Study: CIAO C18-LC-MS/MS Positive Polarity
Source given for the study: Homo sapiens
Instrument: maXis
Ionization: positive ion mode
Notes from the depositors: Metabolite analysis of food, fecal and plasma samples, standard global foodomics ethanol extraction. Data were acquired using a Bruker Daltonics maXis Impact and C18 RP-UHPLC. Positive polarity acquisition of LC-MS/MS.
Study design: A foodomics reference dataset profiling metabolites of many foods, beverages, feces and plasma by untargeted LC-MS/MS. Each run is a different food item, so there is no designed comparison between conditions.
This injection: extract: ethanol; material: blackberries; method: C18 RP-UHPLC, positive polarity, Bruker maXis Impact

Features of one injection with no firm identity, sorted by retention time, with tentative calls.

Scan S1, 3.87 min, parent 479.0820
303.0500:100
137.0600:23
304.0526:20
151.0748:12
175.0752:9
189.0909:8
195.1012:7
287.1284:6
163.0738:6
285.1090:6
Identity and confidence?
Precursor loses C6H8O6 to 303.0500. Fragments with one fitting formula: 137.0600 C8H9O2+.

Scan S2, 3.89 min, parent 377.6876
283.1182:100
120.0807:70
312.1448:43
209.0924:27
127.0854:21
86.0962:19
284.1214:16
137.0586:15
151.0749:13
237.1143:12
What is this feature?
Fragments with one fitting formula: 120.0807 C8H10N+, 86.0962 C5H12N+. Possible markers: 120.0807 (phenylalanine immonium), 86.0962 (leucine or isoleucine immonium).

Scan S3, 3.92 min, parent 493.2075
163.0748:100 (C10H11O2+)
137.0592:54 (C8H9O2+)
131.0482:53 (C9H7O+)
175.0751:30 (C11H11O2+)
297.1125:26 (C18H17O4+)
161.0589:23 (C10H9O2+)
189.0900:19 (C12H13O2+)
147.0443:19 (C9H7O2+)
219.1016:16 (C13H15O3+)
151.0746:16 (C9H11O2+)
What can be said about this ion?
Likely formula C25H32O10 ([M+H]+, ion C25H33O10+).

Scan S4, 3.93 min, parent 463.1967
287.0545:100 (C15H11O6+)
300.0642:94
313.0705:72
137.0592:63 (C8H9O2+)
303.0508:43
175.0750:31 (C11H11O2+)
191.0338:22 (C10H7O4+)
317.1387:22 (C18H21O5+)
153.1264:20 (C10H17O+)
151.0753:19 (C9H11O2+)
Identity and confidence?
Best ion formula, uncertain: C24H31O9+.

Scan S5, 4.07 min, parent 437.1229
191.0338:100 (C10H7O4+)
243.0648:11 (C14H11O4+)
303.0510:10
192.0381:10
147.0440:10 (C9H7O2+)
153.0167:9
227.0710:8
123.0427:8
121.0283:7 (C7H5O2+)
285.0752:6 (C16H13O5+)
Best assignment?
Likely formula C24H20O8 ([M+H]+, ion C24H21O8+). Class: Flavonoids.
Ranked candidates for C24H20O8 [M+H]+: O=C1CC(c2ccc(O)cc2)c2c(cc(O)c3c2OC(c2ccc(O)c(O)c2)C(O)C3)O1, p=0.30; O=C1CC(c2ccc(O)cc2)c2c(O)cc3c(c2O1)CC(O)C(c1ccc(O)c(O)c1)O3 (in silico), p=0.09; not listed, p=0.61

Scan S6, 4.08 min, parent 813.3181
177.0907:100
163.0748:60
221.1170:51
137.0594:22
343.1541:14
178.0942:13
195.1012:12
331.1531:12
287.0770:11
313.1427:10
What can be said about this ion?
No annotation.

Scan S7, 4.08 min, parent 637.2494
127.0387:100 (C6H7O3+)
145.0491:72 (C6H9O4+)
331.1535:71 (C19H23O5+)
287.1281:60 (C17H19O4+)
313.1435:42 (C19H21O4+)
151.0746:35 (C9H11O2+)
103.0388:30 (C4H7O3+)
137.0601:28 (C8H9O2+)
343.1548:23
189.0906:22 (C12H13O2+)
What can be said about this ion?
Best ion formula, uncertain: C31H41O14+.

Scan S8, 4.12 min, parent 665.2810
615.2462:100
474.1648:97 (C26H24N3O6+)
475.1718:97 (C23H27N2O9+)
313.1187:53 (C17H17N2O4+)
616.2501:42
303.1336:41 (C16H19N2O4+)
127.0378:38
476.1774:35
285.1210:34 (C13H19NO6+•)
177.0896:34 (C9H11N3O+•)
Best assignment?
Likely formula C34H40N4O10 ([M+H]+, ion C34H41N4O10+). Class: Tetrapyrroles and derivatives.

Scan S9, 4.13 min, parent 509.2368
137.0592:100 (C8H9O2+)
163.0750:46 (C10H11O2+)
151.0750:41 (C9H11O2+)
303.0497:26
133.0641:13 (C9H9O+)
327.1590:13 (C20H23O4+)
203.1062:11 (C13H15O2+)
295.1322:10
138.0628:9
189.0904:7 (C12H13O2+)
What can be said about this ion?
[M+H]+ of C26H36O10; a weak lead is COc1cc(CC(CO)C(COC2OC(C)C(O)C(O)C2O)Cc2ccc(O)c(OC)c2)ccc1O or something close to it.
Ranked candidates for C26H36O10 [M+H]+: COc1cc(CC(CO)C(COC2OC(C)C(O)C(O)C2O)Cc2ccc(O)c(OC)c2)ccc1O, p=0.29; COc1cc(CC(CO)C(COC2OC(CO)C(O)CC2O)Cc2ccc(O)c(OC)c2)ccc1O, p=0.03; not listed, p=0.68

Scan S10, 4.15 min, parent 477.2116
137.0595:100 (C8H9O2+)
151.0752:56 (C9H11O2+)
301.0709:49 (C16H13O6+)
303.0139:37
152.0783:26
175.0737:22
189.0895:15
367.1538:14 (C22H23O5+)
195.1000:13
285.1110:13 (C17H17O4+)
Annotation?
Best ion formula, uncertain: C25H33O9+. The call may need more than this one scan.

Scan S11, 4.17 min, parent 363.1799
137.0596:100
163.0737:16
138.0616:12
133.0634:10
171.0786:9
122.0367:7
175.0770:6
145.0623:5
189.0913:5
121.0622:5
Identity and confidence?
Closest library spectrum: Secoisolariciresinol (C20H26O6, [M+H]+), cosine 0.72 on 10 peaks; too weak to name it. Fragments with one fitting formula: 137.0596 C8H9O2+.

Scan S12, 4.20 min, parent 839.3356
627.2466:100 (C39H35N2O6+)
628.2483:31
474.1665:31
789.3093:21
204.0660:15 (C11H10NO3+)
325.1175:14 (C18H17N2O4+)
659.2713:12
506.1968:12
821.3184:12
357.1417:12 (C16H23NO8+•)
Best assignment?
[M+H]+ of C41H50N4O15; a weak lead is Ep-PxB-2, COC(=O)C1C(=O)c2c([nH]c(Cc3[nH]c(C=O)c(C)c3CCOC3OC(CO)C(O)C(O)C3O)c2C)C1c1[nH]c(C=C2NC(=O)C(C(O)CO)=C2C)c(C)c1CCC(=O)O or something close to it. Class: Tetrapyrroles and derivatives.
Ranked candidates for C41H50N4O15 [M+H]+: Ep-PxB-2, COC(=O)C1C(=O)c2c([nH]c(Cc3[nH]c(C=O)c(C)c3CCOC3OC(CO)C(O)C(O)C3O)c2C)C1c1[nH]c(C=C2NC(=O)C(C(O)CO)=C2C)c(C)c1CCC(=O)O, p=0.54; not listed, p=0.46

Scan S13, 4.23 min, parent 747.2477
747.2483:100 (precursor)
329.0836:15 (C12H18NaO9+)
685.2513:10
371.1528:6 (C14H27O11+)
167.0711:5
686.2458:4
687.2446:3
211.0924:3
441.1561:3 (C15H30NaO13+)
443.1640:3
What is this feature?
Likely formula C34H44O17 ([M+Na]+, ion C34H44NaO17+). Class: Lignan glycosides. Another ion of the same compound would help confirm this.

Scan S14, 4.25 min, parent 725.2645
167.0699:100 (C9H11O3+)
205.0854:25 (C12H13O3+)
419.1131:24
299.0551:18 (C16H11O6+)
211.0962:12 (C11H15O4+)
145.0493:11 (C6H9O4+)
127.0390:11 (C6H7O3+)
173.0588:10 (C11H9O2+)
420.1161:10
193.0855:9 (C11H13O3+)
Which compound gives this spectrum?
Likely formula C34H44O17 ([M+H]+, ion C34H45O17+). Class: Lignan glycosides.
Ranked candidates: COc1cc(C2OCC3C(c4cc(OC)c(OC5OC(COC(=O)CC(C)(O)CC(=O)O)C(O)C(O)C5O)c(OC)c4)OCC23)cc(OC)c1O as [M+H]+, p=0.30; Eleutheroside E, COc1cc(C2OCC3C(c4cc(OC)c(OC5OC(CO)C(O)C(O)C5O)c(OC)c4)OCC23)cc(OC)c1OC1OC(CO)C(O)C(O)C1O as [M+H-H2O]+, p=0.13; not listed, p=0.57

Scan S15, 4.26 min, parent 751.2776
751.2783:100 (precursor)
167.0700:27 (C9H11O3+)
749.2597:11
445.1862:8 (C24H29O8+)
748.2502:7
523.1725:7
689.2777:5 (C33H46NaO14+ loss of CH2O3)
168.0744:4
299.0548:4 (C16H11O6+)
449.1207:4
What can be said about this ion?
Likely formula C34H48O17 ([M+Na]+, ion C34H48NaO17+). Another ion of the same compound would help confirm this.

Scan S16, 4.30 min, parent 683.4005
647.3777:100 (C36H55O10+ loss of 2 H2O)
187.1474:69 (C14H19+)
403.3004:60
203.1423:58 (C14H19O+)
421.3095:56
449.3039:53
491.1993:52
467.3127:49
617.3673:49 (C35H53O9+ loss of CH6O3)
249.1490:44 (C15H21O3+)
Annotation?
Likely CC1(C)CCC2(C(=O)OC3OC(CO)C(O)C(O)C3O)CCC3(C)C(=CCC4C5(C)CC(O)C(O)C(C)(CO)C5C(O)CC43C)C2C1O or a close isomer (C36H58O12, [M+H]+).

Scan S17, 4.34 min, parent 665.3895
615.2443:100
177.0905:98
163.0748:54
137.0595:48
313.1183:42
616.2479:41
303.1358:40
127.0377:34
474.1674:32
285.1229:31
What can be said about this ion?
Best ion formula, uncertain: C36H57O11+.

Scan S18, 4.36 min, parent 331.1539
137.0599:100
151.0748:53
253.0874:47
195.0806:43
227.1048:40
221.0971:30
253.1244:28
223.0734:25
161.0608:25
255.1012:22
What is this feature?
Best ion formula, uncertain: C19H23O5+. The call may need more than this one scan.

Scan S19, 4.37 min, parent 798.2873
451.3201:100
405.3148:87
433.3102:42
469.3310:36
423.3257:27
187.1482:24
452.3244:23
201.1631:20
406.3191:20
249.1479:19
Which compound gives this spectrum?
Not annotated.

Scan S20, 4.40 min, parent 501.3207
187.1487:100 (C14H19+)
173.1324:96 (C13H17+)
471.3093:95 (C29H43O5+ loss of CH2O)
199.1488:88
145.1004:69 (C11H13+)
185.1319:64 (C14H17+)
175.1479:63 (C13H19+)
201.1640:58 (C15H21+)
119.0857:47 (C9H11+)
191.1423:46 (C13H19O+)
Annotation?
Likely formula C30H44O6 ([M+H]+, ion C30H45O6+).

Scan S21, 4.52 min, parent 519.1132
271.0604:100 (C15H11O5+)
471.3111:28
399.2519:22
211.1687:21
127.0383:14 (C6H7O3+)
272.0634:14
175.1470:12
173.1320:12 (C13H17+)
187.1482:12
331.1906:11
What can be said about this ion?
Likely formula C24H22O13 ([M+H]+, ion C24H23O13+).

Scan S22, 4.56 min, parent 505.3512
187.1469:100 (C14H19+)
201.1634:93 (C15H21+)
147.1167:64 (C11H15+)
173.1325:61 (C13H17+)
133.1001:58 (C10H13+)
205.1590:52 (C14H21O+)
119.0852:49 (C9H11+)
159.1158:49 (C12H15+)
199.1489:49
145.1016:49 (C11H13+)
What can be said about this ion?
[M+H]+ of C30H48O6; a weak lead is Arjungenin, CC1(C)CCC2(C(=O)O)CCC3(C)C(=CCC4C5(C)CC(O)C(O)C(C)(CO)C5CCC43C)C2C1O or something close to it. Class: Prenol lipids.
Ranked candidates for C30H48O6 [M+H]+: Myrianthic acid, CC1CCC2(C(=O)O)CCC3(C)C(=CCC4C5(C)CC(O)C(O)C(C)(CO)C5CCC43C)C2C1(C)O, p=0.15; Arjungenin, CC1(C)CCC2(C(=O)O)CCC3(C)C(=CCC4C5(C)CC(O)C(O)C(C)(CO)C5CCC43C)C2C1O, p=0.10; 1,2,3,19-Tetrahydroxyurs-12-en-28-oic acid, CC1CCC2(C(=O)O)CCC3(C)C(=CCC4C5(C)C(O)C(O)C(O)C(C)(C)C5CCC43C)C2C1(C)O, p=0.04; not listed, p=0.71

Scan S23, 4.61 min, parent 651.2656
127.0385:100 (C6H7O3+)
145.0492:99 (C6H9O4+)
103.0385:40 (C4H7O3+)
163.0601:34 (C6H11O5+)
85.0293:20
337.1169:14
137.0600:13 (C8H9O2+)
271.0793:10
99.0437:9 (C5H7O2+)
203.1403:8
Which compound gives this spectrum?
Best ion formula, uncertain: C32H43O14+.

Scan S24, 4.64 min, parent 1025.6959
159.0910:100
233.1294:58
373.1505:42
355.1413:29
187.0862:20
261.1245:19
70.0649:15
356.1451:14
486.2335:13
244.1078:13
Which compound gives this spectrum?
Fragments with one fitting formula: 159.0910 C10H11N2+, 70.0649 C4H8N+. Possible markers: 159.0910 (tryptophan immonium).

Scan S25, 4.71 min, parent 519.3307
187.1475:100 (C14H19+)
409.3107:88 (C28H41O2+)
455.3167:86
391.3000:80 (C28H39O+)
437.3044:72 (C29H41O3+ loss of CH6O4)
249.1480:71 (C15H21O3+)
173.1320:68 (C13H17+)
185.1327:66 (C14H17+)
419.2949:61 (C29H39O2+)
201.1637:58 (C15H21+)
What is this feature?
[M+H]+ of C30H46O7; a weak lead is CC1(C)CCC2(C(=O)O)CCC3(C)C(=CCC4C5(C)CC(O)C(O)C(C)(C(=O)O)C5CCC43C)C2C1O or something close to it. Class: Prenol lipids.

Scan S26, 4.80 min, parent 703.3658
703.3661:100 (precursor)
541.3142:15
542.3134:4
701.3430:4
523.3004:3 (C30H44NaO6+)
543.3271:3 (C30H48NaO7+)
137.0574:2 (C6H10NaO2+)
123.0434:2
185.0403:2
455.3167:1
What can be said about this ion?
Likely formula C36H56O12 ([M+Na]+, ion C36H56NaO12+).

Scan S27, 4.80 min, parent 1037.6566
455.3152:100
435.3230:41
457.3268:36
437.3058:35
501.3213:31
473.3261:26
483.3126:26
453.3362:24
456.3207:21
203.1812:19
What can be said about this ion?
Composition C60H93O14+; not identified further. This scan alone may not settle the call.

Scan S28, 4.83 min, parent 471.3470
225.1113:100 (C12H17O4+)
201.1629:33 (C15H21+)
187.1480:27 (C14H19+)
119.0850:24 (C9H11+)
147.1158:20 (C11H15+)
159.1163:19 (C12H15+)
145.1011:19 (C11H13+)
199.1480:19 (C15H19+)
161.1331:19 (C12H17+)
205.1590:18 (C14H21O+)
What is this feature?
Likely formula C30H46O4 ([M+H]+, ion C30H47O4+).

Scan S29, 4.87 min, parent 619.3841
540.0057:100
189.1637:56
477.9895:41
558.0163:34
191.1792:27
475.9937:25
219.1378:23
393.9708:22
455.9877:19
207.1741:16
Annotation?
No annotation.

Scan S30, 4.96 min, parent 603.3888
407.3309:100 (C29H43O+)
557.3813:64 (C34H53O6+ loss of CH2O2)
453.3360:56 (C30H45O3+)
201.1643:47 (C15H21+)
271.2061:36 (C19H27O+)
408.3307:31
425.3463:29
215.1806:28
161.1312:27 (C12H17+)
454.3412:26
Annotation?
Likely formula C35H54O8 ([M+H]+, ion C35H55O8+).

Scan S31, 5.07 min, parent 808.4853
204.0864:100 (C8H14NO5+)
186.0760:71 (C8H12NO4+)
168.0646:50 (C8H10NO3+)
138.0557:50
409.3427:34
163.0614:30
145.0509:30
201.1643:26 (C15H21+)
144.0661:23 (C6H10NO3+)
127.0369:19
Annotation?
Best ion formula, uncertain: C43H70NO13+.

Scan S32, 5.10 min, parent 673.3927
673.3923:100 (precursor)
511.3400:16
671.3823:14
185.0423:6 (C6H10NaO5+)
123.0426:5
283.1200:5
512.3346:4 (C28H48O8+•)
165.0902:3 (C10H13O2+)
135.1164:3 (C10H15+)
671.2377:3
What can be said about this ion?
Likely formula C36H58O10 ([M+Na]+, ion C36H58NaO10+). Class: Prenol lipids.
Ranked candidates for C36H58O10 [M+Na]+: CC1C(CO)CCC2(C(=O)OC3OC(CO)C(O)C(O)C3O)CCC3(C)C(=CCC4C5(C)CC(O)C(O)C(C)(C)C5CCC43C)C12, p=0.08; Rosamultin, CC1CCC2(C(=O)OC3OC(CO)C(O)C(O)C3O)CCC3(C)C(=CCC4C5(C)CC(O)C(O)C(C)(C)C5CCC43C)C2C1(C)O, p=0.06; not listed, p=0.86

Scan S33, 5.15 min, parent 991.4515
991.4505:100 (precursor)
829.4004:16
830.4045:8
329.0842:4 (C12H18NaO9+)
163.0589:3 (C6H11O5+)
831.4039:2
673.3906:2
437.3099:2 (C22H45O8+)
127.0376:2
484.3193:2
Best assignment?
Best ion formula, uncertain: C48H72NaO20+.

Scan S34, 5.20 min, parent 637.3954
451.3197:100
405.3140:96
469.3299:64 (C30H45O4+)
433.3107:55
187.1471:44 (C14H19+)
201.1635:43 (C15H21+)
406.3201:35
423.3253:34 (C29H43O2+)
125.0949:31 (C8H13O+)
213.1631:30 (C16H21+)
Identity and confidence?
Likely formula C35H56O10 ([M+H]+, ion C35H57O10+).
